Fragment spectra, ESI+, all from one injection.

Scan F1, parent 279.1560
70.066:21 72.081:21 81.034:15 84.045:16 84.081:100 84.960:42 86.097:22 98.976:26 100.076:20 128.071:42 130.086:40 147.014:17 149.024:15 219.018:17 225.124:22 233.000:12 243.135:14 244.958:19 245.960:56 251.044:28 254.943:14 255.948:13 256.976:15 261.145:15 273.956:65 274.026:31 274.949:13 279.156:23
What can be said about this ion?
[M+H]+ of C11H22N2O6; best candidate, uncertain: NC(CCCCNCC(=O)C(O)C(O)CO)C(=O)O. Retention time: 0.3 min.

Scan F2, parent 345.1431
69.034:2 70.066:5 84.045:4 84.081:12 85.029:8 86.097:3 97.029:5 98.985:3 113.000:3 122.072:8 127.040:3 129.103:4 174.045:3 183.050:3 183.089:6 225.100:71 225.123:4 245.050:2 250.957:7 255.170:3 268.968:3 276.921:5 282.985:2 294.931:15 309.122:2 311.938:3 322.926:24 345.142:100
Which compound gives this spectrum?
By mass alone: 129.103 C6H13N2O+, 122.072 C6H8N3+, 97.029 C5H5O2+, 85.029 C4H5O2+, 84.081 C5H10N+, 84.045 C4H6NO+, 70.066 C4H8N+. No formula scored well. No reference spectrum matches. Retention time: 0.3 min.

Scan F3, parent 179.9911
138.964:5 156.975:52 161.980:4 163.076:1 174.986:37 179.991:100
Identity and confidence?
Reads as inorganic or metal-containing ion. Retention time: 0.3 min.

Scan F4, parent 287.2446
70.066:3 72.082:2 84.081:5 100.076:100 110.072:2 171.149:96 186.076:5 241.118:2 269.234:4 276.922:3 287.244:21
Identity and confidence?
[M+H]+ of C14H30N4O2, probably N1,N12-Diacetylspermine, CC(=O)NCCCNCCCCNCCCNC(C)=O. Class: Carboximidic acids and derivatives. Retention time: 0.3 min.
Peaks: 287.244 = C14H31N4O2+ (precursor) | 171.149 = C9H19N2O+ | 100.076 = C5H10NO+ | 84.081 = C5H10N+
Structure candidates for C14H30N4O2 [M+H]+, most likely first: N1,N12-Diacetylspermine, CC(=O)NCCCNCCCCNCCCNC(C)=O, p=0.72 | not listed, p=0.28

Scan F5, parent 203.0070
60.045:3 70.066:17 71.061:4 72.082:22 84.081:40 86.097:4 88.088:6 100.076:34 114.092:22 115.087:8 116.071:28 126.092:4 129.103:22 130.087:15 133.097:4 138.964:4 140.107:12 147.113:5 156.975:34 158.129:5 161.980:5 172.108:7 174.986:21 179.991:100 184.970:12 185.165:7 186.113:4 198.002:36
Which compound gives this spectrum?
No formula scored well. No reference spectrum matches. Retention time: 0.3 min.

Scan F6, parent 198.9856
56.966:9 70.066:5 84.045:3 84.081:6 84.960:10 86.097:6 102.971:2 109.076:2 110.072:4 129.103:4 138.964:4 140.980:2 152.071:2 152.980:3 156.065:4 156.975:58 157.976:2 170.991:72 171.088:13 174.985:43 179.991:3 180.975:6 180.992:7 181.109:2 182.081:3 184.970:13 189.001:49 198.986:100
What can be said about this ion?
Probably not a sample metabolite as such: calcium adduct ion, CaC5H7N2O2S+. Retention time: 0.4 min.

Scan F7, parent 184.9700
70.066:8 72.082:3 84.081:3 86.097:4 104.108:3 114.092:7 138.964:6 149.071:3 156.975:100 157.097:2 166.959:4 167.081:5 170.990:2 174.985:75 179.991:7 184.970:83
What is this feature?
Reads as inorganic or metal-containing ion. Retention time: 0.4 min.

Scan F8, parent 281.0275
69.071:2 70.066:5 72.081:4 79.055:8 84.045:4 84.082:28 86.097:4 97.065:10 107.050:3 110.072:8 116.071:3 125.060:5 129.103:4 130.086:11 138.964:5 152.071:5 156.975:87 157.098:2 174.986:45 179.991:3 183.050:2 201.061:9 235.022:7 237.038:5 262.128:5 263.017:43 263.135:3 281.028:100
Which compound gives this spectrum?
Neutral losses: H2O to 263.017, HPO3 to 201.061. By mass alone: 125.060 C7H9O2+, 97.065 C6H9O+, 79.055 C6H7+, 70.066 C4H8N+. No formula scored well. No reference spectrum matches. Retention time: 0.4 min.

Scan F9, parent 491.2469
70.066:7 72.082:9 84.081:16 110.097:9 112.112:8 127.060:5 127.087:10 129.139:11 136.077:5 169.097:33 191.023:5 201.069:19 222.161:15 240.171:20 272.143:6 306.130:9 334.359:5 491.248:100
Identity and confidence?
By mass alone: 136.077 C8H10NO+, 129.139 C7H17N2+, 127.087 C6H11N2O+, 112.112 C7H14N+, 110.097 C7H12N+, 84.081 C5H10N+, 72.082 C4H10N+, 70.066 C4H8N+. No formula scored well. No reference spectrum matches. Retention time: 0.4 min.

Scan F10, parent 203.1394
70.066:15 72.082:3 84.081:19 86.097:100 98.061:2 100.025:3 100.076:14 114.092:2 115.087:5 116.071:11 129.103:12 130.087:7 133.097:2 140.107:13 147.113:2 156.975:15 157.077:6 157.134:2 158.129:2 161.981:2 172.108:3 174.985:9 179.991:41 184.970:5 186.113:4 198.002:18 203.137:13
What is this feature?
Likely formula C9H18N2O3 ([M+H]+, ion C9H19N2O3+). Class: Carboxylic acids and derivatives. Retention time: 0.4 min.
Peaks: 140.107 = C8H14NO+ (CH5NO2 lost) | 130.087 = C6H12NO2+ (C3H7NO lost) | 129.103 = C6H13N2O+ (C3H6O2 lost) | 116.071 = C5H10NO2+ (C4H9NO lost) | 115.087 = C5H11N2O+ (C4H8O2 lost) | 100.076 = C5H10NO+ | 86.097 = C5H12N+ | 84.081 = C5H10N+ | 70.066 = C4H8N+

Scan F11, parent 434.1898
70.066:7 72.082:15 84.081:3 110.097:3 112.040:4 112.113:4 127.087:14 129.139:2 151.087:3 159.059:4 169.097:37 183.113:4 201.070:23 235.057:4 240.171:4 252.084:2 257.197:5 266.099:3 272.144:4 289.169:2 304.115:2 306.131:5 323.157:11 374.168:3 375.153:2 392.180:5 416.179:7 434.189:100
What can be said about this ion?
Likely formula C17H31N5O4S2 ([M+H]+, ion C17H32N5O4S2+). Class: Carboxylic acids and derivatives. Retention time: 0.4 min.
Peaks: 434.189 = C17H32N5O4S2+ (precursor) | 416.179 = C17H30N5O3S2+ (H2O lost) | 392.180 = C15H30N5O3S2+ (C2H2O lost) | 375.153 = C15H27N4O3S2+ (C2H5NO lost) | 374.168 = C15H28N5O2S2+ (C2H4O2 lost) | 323.157 = C12H27N4O2S2+ | 306.131 = C12H24N3O2S2+ | 304.115 = C12H22N3O2S2+ | 289.169 = C12H25N4O2S+ | 272.144 = C12H22N3O2S+ | 266.099 = C9H20N3O2S2+ | 257.197 = C12H25N4O2+ | 252.084 = C8H18N3O2S2+ | 240.171 = C12H22N3O2+ | 235.057 = C8H15N2O2S2+ | 201.070 = C8H13N2O2S+ | 183.113 = C9H15N2O2+ | 169.097 = C8H13N2O2+ | 159.059 = C6H11N2OS+ | 151.087 = C8H11N2O+ | 129.139 = C7H17N2+ | 127.087 = C6H11N2O+ | 112.113 = C7H14N+ | 112.040 = C5H6NO2+ | 110.097 = C7H12N+ | 84.081 = C5H10N+ | 72.082 = C4H10N+ | 70.066 = C4H8N+

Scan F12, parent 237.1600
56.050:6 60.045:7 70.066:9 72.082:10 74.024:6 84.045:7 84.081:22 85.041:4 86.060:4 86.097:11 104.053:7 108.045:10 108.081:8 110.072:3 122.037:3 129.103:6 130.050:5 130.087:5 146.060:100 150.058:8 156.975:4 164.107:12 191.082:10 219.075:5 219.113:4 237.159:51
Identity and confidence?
By mass alone: 164.107 C10H14NO+, 130.087 C6H12NO2+, 129.103 C6H13N2O+, 108.081 C7H10N+, 108.045 C6H6NO+, 86.097 C5H12N+, 84.081 C5H10N+, 84.045 C4H6NO+, 74.024 C2H4NO2+, 72.082 C4H10N+, 70.066 C4H8N+, 56.050 C3H6N+. Formula candidates: C13H21N2O2+ (score 0.22, explains 56%). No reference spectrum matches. Retention time: 0.4 min.

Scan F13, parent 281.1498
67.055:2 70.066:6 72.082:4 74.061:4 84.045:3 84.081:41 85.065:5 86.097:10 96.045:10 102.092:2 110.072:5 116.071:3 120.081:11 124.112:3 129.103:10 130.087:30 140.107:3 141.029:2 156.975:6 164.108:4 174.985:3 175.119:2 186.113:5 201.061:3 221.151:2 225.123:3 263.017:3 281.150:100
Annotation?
Tentative composition C14H21N2O4+. Retention time: 0.4 min.
Peaks: 281.150 = C14H21N2O4+ (precursor) | 186.113 = C9H16NO3+ (C5H5NO lost) | 164.108 = C10H14NO+ | 140.107 = C8H14NO+ | 130.087 = C6H12NO2+ | 129.103 = C6H13N2O+ | 124.112 = C8H14N+ | 120.081 = C8H10N+ | 116.071 = C5H10NO2+ | 102.092 = C5H12NO+ | 96.045 = C5H6NO+ | 86.097 = C5H12N+ | 85.065 = C5H9O+ | 84.081 = C5H10N+ | 84.045 = C4H6NO+ | 74.061 = C3H8NO+ | 72.082 = C4H10N+ | 70.066 = C4H8N+ | 67.055 = C5H7+

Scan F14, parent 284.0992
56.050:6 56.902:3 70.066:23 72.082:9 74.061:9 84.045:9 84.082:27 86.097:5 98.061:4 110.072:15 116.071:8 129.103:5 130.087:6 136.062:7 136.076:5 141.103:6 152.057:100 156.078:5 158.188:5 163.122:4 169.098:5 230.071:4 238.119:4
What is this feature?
[M+H]+ of C10H13N5O5; best candidate, uncertain: Guanosine, Nc1nc2c(ncn2C2OC(CO)C(O)C2O)c(=O)[nH]1. Class: Purine nucleosides. Retention time: 0.4 min.
Peaks: 169.098 = C8H13N2O2+ | 156.078 = C6H10N3O2+ | 152.057 = C5H6N5O+ | 141.103 = C7H13N2O+ | 136.076 = C8H10NO+ | 136.062 = C5H6N5+ | 130.087 = C6H12NO2+ | 116.071 = C5H10NO2+ | 110.072 = C5H8N3+ | 84.082 = C5H10N+ | 84.045 = C4H6NO+ | 74.061 = C3H8NO+ | 72.082 = C4H10N+ | 70.066 = C4H8N+ | 56.050 = C3H6N+
Structure candidates for C10H13N5O5 [M+H]+, most likely first: Guanosine, Nc1nc2c(ncn2C2OC(CO)C(O)C2O)c(=O)[nH]1, p=0.63 | not listed, p=0.37

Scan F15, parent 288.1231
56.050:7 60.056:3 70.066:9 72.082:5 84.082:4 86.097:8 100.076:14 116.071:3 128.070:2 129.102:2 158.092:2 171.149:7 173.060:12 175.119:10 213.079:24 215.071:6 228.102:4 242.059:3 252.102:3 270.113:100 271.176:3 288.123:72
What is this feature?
[M+H]+ of C16H17NO4; a weak lead is Noroxymorphone, O=C1CCC2(O)C3Cc4ccc(O)c5c4C2(CCN3)C1O5 or something close to it. Retention time: 0.5 min.
Peaks: 288.123 = C16H18NO4+ (precursor) | 270.113 = C16H16NO3+ (H2O lost) | 215.071 = C13H11O3+ (C3H7NO lost) | 213.079 = C13H11NO2+• | 173.060 = C11H9O2+ | 100.076 = C5H10NO+ | 86.097 = C5H12N+ | 84.082 = C5H10N+ | 72.082 = C4H10N+ | 70.066 = C4H8N+ | 56.050 = C3H6N+
Structure candidates for C16H17NO4 [M+H]+, most likely first: Noroxymorphone, O=C1CCC2(O)C3Cc4ccc(O)c5c4C2(CCN3)C1O5, p=0.41 | CCNC1Cc2ccc(O)c3c2C2C(O3)C(=O)C=CC12O, p=0.09 | CC1NC2CC34c5c2ccc(O)c5OC3C(=O)CCC14O, p=0.05 | not listed, p=0.45

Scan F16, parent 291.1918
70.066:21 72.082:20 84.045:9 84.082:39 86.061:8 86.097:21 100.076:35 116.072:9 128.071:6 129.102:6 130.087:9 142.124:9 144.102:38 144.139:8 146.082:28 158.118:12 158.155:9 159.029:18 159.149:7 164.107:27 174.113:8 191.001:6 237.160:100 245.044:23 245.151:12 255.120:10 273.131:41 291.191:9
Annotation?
Tentative composition C13H27N2O5+. Another ion of the same compound would help confirm this. Retention time: 0.5 min.
Peaks: 291.191 = C13H27N2O5+ (precursor) | 245.151 = C11H21N2O4+ (C2H6O lost) | 237.160 = C13H21N2O2+ (3 H2O lost) | 174.113 = C8H16NO3+ | 164.107 = C10H14NO+ | 159.149 = C8H19N2O+ | 159.029 = C6H7O5+ | 158.155 = C9H20NO+ | 158.118 = C8H16NO2+ | 146.082 = C6H12NO3+ | 144.139 = C8H18NO+ | 144.102 = C7H14NO2+ | 142.124 = C8H16NO+ | 130.087 = C6H12NO2+ | 129.102 = C6H13N2O+ | 128.071 = C6H10NO2+ | 116.072 = C5H10NO2+ | 100.076 = C5H10NO+ | 86.097 = C5H12N+ | 86.061 = C4H8NO+ | 84.082 = C5H10N+ | 84.045 = C4H6NO+ | 72.082 = C4H10N+ | 70.066 = C4H8N+

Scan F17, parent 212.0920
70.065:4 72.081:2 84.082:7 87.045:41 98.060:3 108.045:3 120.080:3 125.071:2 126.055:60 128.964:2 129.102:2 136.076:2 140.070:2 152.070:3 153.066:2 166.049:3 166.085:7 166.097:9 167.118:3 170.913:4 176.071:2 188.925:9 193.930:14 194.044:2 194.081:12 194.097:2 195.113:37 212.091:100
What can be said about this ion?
Neutral losses: H2O to 194.081. By mass alone: 126.055 C6H8NO2+, 108.045 C6H6NO+, 87.045 C4H7O2+, 84.082 C5H10N+, 70.065 C4H8N+. No formula scored well. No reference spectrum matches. Retention time: 0.5 min.

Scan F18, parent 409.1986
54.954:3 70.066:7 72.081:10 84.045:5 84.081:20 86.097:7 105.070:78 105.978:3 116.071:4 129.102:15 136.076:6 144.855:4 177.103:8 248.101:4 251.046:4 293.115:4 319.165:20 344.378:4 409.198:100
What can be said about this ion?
By mass alone: 116.071 C5H10NO2+, 105.070 C8H9+, 86.097 C5H12N+, 84.081 C5H10N+, 84.045 C4H6NO+, 72.081 C4H10N+, 70.066 C4H8N+. No formula scored well. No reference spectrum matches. Retention time: 0.5 min.

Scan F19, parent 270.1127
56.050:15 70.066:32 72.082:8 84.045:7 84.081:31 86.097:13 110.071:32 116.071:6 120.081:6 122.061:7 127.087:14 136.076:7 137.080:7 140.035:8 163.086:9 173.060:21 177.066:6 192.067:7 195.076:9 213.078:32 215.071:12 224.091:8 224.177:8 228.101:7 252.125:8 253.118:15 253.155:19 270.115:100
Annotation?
The ion is C16H16NO3+. Another ion of the same compound would help confirm this. Retention time: 0.5 min.

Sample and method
Organism: Homo sapiens
Instrument: Q Exactive
This injection: extract: methanol-water (1:1); treatment: anti-inflammatory diet; clinical group: rheumatoid arthritis; method: C18 reverse phase, ESI positive, Q Exactive; material: feces; time: visit T2
Dataset: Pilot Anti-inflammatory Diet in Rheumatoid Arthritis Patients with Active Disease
Tags: rheumatoid arthritis, diet
MassIVE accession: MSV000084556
